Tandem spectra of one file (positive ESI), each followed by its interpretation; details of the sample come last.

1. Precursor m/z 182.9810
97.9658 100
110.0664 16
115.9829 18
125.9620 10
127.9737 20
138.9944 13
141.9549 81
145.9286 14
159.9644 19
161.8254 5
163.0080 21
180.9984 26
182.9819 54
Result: Likely inorganic or metal-containing ion. This scan alone may not settle the call. It comes off at 0.8 min.

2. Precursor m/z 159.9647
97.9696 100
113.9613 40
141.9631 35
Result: Likely inorganic or metal-containing ion. This scan alone may not settle the call. It comes off at 1.3 min.

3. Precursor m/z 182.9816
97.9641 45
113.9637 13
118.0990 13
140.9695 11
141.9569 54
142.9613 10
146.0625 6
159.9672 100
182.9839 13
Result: Likely inorganic or metal-containing ion. It comes off at 1.4 min.

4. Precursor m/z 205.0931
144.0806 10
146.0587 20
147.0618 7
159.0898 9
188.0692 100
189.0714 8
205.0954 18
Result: Candidate ion formulas, none certain: C9H12F3N2+ (score 0.19, explains 24%); C9H14N2NaO2+ (score 0.13, explains 60%). It comes off at 1.4 min.

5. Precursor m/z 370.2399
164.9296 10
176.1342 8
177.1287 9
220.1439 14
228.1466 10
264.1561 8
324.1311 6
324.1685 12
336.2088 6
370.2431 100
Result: Ion formula probably C16H36NO8+. This scan alone may not settle the call. It comes off at 1.9 min.

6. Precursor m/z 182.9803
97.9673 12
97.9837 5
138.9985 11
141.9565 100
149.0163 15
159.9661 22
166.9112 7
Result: Likely inorganic or metal-containing ion. This scan alone may not settle the call. It comes off at 1.9 min.

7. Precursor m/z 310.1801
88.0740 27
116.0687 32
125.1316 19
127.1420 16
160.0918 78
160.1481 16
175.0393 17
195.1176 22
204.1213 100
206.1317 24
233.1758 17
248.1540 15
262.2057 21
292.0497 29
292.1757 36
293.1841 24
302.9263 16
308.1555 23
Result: Fragments with one fitting formula: 125.1316 C9H17+, 116.0687 C5H10NO2+, 88.0740 C4H10NO+. It comes off at 2.0 min.

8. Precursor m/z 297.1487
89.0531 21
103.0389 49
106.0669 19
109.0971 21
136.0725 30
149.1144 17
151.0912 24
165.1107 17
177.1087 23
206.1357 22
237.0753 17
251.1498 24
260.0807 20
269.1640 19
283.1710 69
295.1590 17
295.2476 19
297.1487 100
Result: Ion formula probably C19H21O3+. This ion alone may not settle the call. Some main peaks are unassigned, so the spectrum may be mixed. It comes off at 2.2 min.

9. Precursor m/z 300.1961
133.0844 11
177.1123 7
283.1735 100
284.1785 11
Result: Ion formula probably C19H26NO2+. It comes off at 2.2 min.

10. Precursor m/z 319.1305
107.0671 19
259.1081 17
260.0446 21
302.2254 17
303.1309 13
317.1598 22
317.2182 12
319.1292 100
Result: Ion formula probably C19H20NaO3+. This ion alone may not settle the call. It comes off at 2.2 min.

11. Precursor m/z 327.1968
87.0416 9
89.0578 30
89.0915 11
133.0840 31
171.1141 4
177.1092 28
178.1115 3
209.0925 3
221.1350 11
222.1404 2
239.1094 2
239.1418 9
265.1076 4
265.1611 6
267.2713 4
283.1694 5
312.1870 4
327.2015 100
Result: Likely heptaethylene glycol, OCCOCCOCCOCCOCCOCCOCCO (C14H30O8, [M+H]+). It comes off at 2.3 min.

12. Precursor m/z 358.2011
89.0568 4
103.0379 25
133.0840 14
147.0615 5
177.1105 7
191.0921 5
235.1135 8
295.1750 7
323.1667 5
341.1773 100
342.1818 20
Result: Ion formula probably C21H28NO4+. This scan alone may not settle the call. It comes off at 2.4 min.
Annotated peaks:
341.1773 = C21H25O4+ (loss of NH3)
323.1667 = C21H23O3+ (loss of H2O + NH3)
103.0379 = C4H7O3+

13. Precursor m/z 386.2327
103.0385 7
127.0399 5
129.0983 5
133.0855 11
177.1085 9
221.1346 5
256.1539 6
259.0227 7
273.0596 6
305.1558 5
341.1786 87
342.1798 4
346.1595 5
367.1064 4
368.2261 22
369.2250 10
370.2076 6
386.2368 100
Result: Candidate ion formulas, none certain: C20H36NO4S+ (score 0.15, explains 59%). Fragments with one fitting formula: 103.0385 C4H7O3+. It comes off at 2.4 min.

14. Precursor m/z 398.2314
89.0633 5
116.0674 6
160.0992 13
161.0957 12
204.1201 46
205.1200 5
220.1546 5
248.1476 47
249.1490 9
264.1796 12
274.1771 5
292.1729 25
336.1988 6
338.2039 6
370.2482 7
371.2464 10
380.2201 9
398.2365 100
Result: Precursor loses H2O to 380.2201. It comes off at 2.4 min.

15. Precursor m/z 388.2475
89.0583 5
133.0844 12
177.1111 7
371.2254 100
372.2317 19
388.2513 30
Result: Candidate ion formulas, none certain: C20H38NO4S+ (score 0.08, explains 90%). It comes off at 2.4 min.

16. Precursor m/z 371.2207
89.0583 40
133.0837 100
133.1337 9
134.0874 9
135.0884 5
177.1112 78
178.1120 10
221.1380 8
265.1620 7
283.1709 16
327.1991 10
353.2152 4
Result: Fragments with one fitting formula: 133.1337 C6H17N2O+, 89.0583 C4H9O2+. Often a marker: 89.0583 (polyethylene glycol unit); isomers are possible. It comes off at 2.5 min.

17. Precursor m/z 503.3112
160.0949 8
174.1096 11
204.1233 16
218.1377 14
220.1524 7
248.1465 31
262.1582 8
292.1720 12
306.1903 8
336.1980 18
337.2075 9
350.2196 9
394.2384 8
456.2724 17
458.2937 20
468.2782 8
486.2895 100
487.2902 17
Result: Ion formula probably C22H47O12+. This scan alone may not settle the call. It comes off at 2.6 min.

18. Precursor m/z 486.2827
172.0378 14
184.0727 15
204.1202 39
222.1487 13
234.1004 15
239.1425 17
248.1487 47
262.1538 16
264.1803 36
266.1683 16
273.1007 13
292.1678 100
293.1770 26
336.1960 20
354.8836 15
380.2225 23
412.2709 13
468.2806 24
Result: No confident match or formula. It comes off at 2.6 min.

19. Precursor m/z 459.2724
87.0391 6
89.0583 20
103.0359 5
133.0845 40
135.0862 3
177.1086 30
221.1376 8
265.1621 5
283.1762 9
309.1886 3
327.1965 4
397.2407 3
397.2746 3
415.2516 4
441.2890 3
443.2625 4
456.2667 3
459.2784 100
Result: Fragments with one fitting formula: 89.0583 C4H9O2+. Often a marker: 89.0583 (polyethylene glycol unit); isomers are possible. It comes off at 2.7 min.

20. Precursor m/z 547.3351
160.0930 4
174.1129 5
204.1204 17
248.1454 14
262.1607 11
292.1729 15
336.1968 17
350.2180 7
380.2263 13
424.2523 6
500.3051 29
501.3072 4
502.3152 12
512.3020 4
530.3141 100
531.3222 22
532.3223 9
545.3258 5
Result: Ion formula probably C24H51O13+. This scan alone may not settle the call. It comes off at 2.7 min.

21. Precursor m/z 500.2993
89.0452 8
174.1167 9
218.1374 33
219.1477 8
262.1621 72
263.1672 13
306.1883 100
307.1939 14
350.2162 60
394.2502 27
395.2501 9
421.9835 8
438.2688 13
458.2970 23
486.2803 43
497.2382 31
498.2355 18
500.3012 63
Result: Candidate ion formulas, none certain: C22H47NO9P+ (score 0.52, explains 86%). Top candidate: [M+H]+ of C22H46NO9P. Under C22H47NO9P+: fragments: 486.2803 C21H45NO9P+, 306.1883 C14H28NO6+, 262.1621 C12H24NO5+, 218.1374 C10H20NO4+. It comes off at 2.7 min.

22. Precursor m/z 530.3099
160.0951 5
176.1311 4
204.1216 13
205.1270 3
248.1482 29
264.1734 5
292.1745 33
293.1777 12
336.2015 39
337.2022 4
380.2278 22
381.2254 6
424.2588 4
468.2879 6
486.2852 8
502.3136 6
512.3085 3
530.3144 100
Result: Candidate ion formulas, none certain: C27H48NO7S+ (score 0.13, explains 97%). Precursor loses CO to 502.3136. It comes off at 2.7 min.

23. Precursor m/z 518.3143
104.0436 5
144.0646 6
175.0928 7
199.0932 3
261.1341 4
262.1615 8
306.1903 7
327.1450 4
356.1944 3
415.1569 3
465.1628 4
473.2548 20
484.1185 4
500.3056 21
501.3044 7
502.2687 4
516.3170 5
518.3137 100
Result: Precursor loses H2O to 500.3056, C2H7N to 473.2548. It comes off at 2.7 min.

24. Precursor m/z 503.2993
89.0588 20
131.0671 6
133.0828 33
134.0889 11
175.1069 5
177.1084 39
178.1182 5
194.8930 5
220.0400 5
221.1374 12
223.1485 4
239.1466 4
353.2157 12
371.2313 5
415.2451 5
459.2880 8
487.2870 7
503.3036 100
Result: Ion formula C22H47O12+; adduct and structure open. This scan alone may not settle the call. It comes off at 2.8 min.

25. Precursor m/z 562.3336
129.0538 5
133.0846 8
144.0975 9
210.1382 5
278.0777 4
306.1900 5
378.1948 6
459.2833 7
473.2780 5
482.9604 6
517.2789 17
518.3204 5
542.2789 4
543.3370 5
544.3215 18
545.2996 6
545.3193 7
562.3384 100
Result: Precursor loses H2O to 544.3215, C2H7N to 517.2789. It comes off at 2.8 min.

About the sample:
Organism or sample type: Homo sapiens
MS platform: maXis
Preparation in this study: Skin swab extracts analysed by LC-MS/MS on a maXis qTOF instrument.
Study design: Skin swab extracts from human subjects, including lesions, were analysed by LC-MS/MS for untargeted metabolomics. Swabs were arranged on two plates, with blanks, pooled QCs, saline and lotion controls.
Sample: material: skin swab extract
Title: skin swabs
